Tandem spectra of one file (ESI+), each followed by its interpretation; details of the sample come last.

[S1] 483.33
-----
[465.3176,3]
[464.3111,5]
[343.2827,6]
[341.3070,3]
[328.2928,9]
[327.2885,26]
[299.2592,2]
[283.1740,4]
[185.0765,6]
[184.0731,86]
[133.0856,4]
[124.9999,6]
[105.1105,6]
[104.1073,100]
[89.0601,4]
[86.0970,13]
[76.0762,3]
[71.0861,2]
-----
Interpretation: Low-mass fragments fit 104.1073 C5H14NO+, 86.0970 C5H12N+. It comes off at 1437 s.

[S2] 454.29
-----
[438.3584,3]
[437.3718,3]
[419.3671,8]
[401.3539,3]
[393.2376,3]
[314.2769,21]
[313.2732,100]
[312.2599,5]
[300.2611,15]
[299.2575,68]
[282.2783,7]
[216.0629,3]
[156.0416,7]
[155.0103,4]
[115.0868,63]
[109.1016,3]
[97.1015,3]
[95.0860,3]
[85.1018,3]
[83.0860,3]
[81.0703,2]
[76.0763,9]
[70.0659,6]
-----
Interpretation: Low-mass fragments fit 115.0868 C5H11N2O+, 76.0763 C3H10NO+, 70.0659 C4H8N+. It comes off at 1439 s.

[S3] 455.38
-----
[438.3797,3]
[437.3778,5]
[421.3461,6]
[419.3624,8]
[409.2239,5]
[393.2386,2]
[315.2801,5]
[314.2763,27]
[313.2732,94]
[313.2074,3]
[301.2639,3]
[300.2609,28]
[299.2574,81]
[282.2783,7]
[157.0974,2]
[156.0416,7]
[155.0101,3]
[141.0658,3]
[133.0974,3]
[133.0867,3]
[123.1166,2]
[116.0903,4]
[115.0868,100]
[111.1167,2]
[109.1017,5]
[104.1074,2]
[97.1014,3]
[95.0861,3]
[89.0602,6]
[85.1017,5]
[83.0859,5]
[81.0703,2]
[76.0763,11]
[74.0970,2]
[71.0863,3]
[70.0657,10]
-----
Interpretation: Low-mass fragments fit 115.0868 C5H11N2O+, 89.0602 C4H9O2+, 83.0859 C6H11+, 76.0763 C3H10NO+, 70.0657 C4H8N+. It comes off at 1439 s.

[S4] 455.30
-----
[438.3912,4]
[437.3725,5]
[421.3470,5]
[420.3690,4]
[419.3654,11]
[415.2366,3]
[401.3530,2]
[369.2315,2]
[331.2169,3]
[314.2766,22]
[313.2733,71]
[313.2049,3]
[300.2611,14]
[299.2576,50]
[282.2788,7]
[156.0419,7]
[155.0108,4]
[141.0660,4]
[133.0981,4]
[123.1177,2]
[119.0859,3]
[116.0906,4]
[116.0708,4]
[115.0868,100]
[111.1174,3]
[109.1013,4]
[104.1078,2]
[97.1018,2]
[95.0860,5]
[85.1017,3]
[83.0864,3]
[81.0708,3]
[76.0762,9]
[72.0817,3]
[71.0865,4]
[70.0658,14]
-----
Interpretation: Low-mass fragments fit 115.0868 C5H11N2O+, 76.0762 C3H10NO+, 70.0658 C4H8N+. It comes off at 1440 s.

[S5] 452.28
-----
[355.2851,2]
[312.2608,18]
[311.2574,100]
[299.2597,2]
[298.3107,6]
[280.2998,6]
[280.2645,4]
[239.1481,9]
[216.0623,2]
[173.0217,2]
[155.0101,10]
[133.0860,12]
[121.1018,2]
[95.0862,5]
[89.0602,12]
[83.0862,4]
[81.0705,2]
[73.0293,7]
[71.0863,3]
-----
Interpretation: Low-mass fragments fit 133.0860 C6H13O3+, 89.0602 C4H9O2+. It comes off at 1441 s.

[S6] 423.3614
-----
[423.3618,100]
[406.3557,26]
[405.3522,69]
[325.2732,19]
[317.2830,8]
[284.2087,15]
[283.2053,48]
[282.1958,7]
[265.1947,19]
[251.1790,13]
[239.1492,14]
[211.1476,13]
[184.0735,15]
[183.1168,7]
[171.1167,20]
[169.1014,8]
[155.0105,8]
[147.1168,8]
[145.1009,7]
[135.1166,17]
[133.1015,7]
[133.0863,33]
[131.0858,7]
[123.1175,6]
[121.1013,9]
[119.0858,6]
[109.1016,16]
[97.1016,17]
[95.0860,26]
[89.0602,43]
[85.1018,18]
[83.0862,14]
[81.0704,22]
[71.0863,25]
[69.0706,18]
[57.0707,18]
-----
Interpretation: Low-mass fragments fit 171.1167 C13H15+, 169.1014 C13H13+, 147.1168 C11H15+, 133.1015 C10H13+, 133.0863 C6H13O3+, 131.0858 C10H11+, 123.1175 C9H15+, 121.1013 C9H13+, 119.0858 C9H11+, 109.1016 C8H13+, 97.1016 C7H13+, 95.0860 C7H11+, 89.0602 C4H9O2+, 85.1018 C6H13+, 83.0862 C6H11+, 81.0704 C6H9+, 71.0863 C5H11+, 69.0706 C5H9+, 57.0707 C4H9+. It comes off at 1443 s.

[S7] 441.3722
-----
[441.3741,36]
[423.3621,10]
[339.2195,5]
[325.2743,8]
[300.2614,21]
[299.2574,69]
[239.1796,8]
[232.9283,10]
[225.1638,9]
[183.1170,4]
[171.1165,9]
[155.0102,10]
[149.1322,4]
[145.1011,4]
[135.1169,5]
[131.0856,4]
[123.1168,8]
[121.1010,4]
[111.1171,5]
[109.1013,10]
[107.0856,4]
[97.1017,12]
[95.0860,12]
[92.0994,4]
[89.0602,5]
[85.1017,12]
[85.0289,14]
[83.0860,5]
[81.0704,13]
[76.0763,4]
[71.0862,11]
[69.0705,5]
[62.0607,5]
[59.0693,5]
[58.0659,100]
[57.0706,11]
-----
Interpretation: Low-mass fragments fit 123.1168 C9H15+, 109.1013 C8H13+, 97.1017 C7H13+, 95.0860 C7H11+, 85.1017 C6H13+, 85.0289 C4H5O2+, 83.0860 C6H11+, 81.0704 C6H9+, 71.0862 C5H11+, 62.0607 C2H8NO+, 58.0659 C3H8N+, 57.0706 C4H9+. It comes off at 1443 s.

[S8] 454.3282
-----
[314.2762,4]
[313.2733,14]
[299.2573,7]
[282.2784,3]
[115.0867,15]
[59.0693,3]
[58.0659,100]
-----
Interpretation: Low-mass fragments fit 115.0867 C5H11N2O+, 58.0659 C3H8N+. It comes off at 1446 s.

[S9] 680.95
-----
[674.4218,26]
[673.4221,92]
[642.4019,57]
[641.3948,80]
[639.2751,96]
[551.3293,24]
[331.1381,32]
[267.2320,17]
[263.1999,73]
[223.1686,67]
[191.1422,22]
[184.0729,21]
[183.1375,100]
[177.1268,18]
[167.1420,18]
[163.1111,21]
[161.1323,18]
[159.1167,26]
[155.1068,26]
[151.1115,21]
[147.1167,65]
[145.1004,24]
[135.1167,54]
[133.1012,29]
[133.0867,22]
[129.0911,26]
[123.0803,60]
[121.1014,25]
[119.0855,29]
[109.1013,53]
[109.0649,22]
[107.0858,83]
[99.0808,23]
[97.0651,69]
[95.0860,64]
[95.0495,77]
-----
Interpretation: Low-mass fragments fit 159.1167 C12H15+, 155.1068 C9H15O2+, 147.1167 C11H15+, 135.1167 C10H15+, 133.1012 C10H13+, 133.0867 C6H13O3+, 129.0911 C7H13O2+, 121.1014 C9H13+, 119.0855 C9H11+, 109.1013 C8H13+, 109.0649 C7H9O+, 107.0858 C8H11+, 99.0808 C6H11O+, 97.0651 C6H9O+, 95.0860 C7H11+, 95.0495 C6H7O+. It comes off at 1447 s.

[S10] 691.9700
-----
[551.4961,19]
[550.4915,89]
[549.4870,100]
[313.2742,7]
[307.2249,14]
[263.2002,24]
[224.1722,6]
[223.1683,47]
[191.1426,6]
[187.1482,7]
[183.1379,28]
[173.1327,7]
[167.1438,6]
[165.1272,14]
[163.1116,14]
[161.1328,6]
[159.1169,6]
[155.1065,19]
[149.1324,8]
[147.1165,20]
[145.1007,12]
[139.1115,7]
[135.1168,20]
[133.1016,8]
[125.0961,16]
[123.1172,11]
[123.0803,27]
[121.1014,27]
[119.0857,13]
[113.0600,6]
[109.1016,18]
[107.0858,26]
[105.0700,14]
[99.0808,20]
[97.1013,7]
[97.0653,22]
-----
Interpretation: Low-mass fragments fit 173.1327 C13H17+, 167.1438 C11H19O+, 161.1328 C12H17+, 159.1169 C12H15+, 149.1324 C11H17+, 135.1168 C10H15+, 133.1016 C10H13+, 125.0961 C8H13O+, 123.1172 C9H15+, 121.1014 C9H13+, 119.0857 C9H11+, 113.0600 C6H9O2+, 109.1016 C8H13+, 107.0858 C8H11+, 105.0700 C8H9+, 99.0808 C6H11O+, 97.1013 C7H13+, 97.0653 C6H9O+. It comes off at 1449 s.

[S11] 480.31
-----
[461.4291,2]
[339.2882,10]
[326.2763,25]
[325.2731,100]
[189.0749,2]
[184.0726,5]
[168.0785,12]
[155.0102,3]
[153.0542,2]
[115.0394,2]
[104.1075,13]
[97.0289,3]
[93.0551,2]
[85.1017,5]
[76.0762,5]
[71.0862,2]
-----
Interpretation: Low-mass fragments fit 104.1075 C5H14NO+, 85.1017 C6H13+. It comes off at 1450 s.

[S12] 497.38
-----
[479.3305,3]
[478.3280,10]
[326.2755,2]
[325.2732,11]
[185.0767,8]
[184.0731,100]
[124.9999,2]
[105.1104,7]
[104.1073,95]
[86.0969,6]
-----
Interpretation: Tentatively the lipid LPC O-17:0 (C25H54NO6P, [M+H]+). What was isolated is the M+1 isotope of that ion. Estimated probability 0.51. It comes off at 1456 s.

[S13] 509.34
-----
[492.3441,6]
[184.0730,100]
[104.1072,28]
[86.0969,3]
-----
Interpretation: Low-mass fragments fit 104.1072 C5H14NO+. It comes off at 1459 s.

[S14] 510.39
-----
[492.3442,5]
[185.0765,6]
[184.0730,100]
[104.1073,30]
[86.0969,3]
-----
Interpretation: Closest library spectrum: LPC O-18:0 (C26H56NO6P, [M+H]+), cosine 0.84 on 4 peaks; too weak to name it. Low-mass fragments fit 104.1073 C5H14NO+. It comes off at 1462 s.

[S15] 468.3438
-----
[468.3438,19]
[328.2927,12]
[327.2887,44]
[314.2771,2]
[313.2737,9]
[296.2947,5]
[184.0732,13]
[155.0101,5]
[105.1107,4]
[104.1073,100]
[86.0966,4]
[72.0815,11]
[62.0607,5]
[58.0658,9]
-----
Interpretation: Low-mass fragments fit 104.1073 C5H14NO+, 72.0815 C4H10N+, 62.0607 C2H8NO+, 58.0658 C3H8N+. It comes off at 1464 s.

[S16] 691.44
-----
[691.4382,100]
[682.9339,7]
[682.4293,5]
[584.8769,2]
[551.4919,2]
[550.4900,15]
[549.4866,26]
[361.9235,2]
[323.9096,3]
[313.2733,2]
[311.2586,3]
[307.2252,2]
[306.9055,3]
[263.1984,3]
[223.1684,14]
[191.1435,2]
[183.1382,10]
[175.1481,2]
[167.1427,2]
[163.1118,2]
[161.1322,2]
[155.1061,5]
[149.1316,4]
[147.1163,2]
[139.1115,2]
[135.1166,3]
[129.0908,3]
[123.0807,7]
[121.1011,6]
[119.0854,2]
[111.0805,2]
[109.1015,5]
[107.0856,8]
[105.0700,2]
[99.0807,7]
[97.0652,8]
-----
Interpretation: Low-mass fragments fit 135.1166 C10H15+, 123.0807 C8H11O+, 121.1011 C9H13+, 119.0854 C9H11+, 111.0805 C7H11O+, 109.1015 C8H13+, 107.0856 C8H11+, 105.0700 C8H9+, 99.0807 C6H11O+, 97.0652 C6H9O+. It comes off at 1472 s.

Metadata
Organism: Theonella swinhoei
Instrument: Q Exactive
Study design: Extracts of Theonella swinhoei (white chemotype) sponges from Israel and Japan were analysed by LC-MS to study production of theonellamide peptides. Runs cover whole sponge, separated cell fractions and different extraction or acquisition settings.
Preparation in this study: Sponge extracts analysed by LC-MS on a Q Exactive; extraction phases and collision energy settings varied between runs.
Data set: Theonella swinhoei (white chemotype)
MassIVE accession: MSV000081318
